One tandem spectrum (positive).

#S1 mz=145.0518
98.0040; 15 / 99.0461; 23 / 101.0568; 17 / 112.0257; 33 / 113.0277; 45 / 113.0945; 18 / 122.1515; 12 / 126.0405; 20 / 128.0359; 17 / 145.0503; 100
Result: Losses from the precursor: CH2O2 to 99.0461. No confident formula. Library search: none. Retention 0.5 min.

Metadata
Source: Homo sapiens
Mass spectrometer: maXis
Study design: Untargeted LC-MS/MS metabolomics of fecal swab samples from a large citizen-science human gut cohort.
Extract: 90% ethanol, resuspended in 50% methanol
Clinical group: unhealthy (not otherwise specified)
Material: feces
Project: AmericanGut3K dataset
Tags: Fecal
Repository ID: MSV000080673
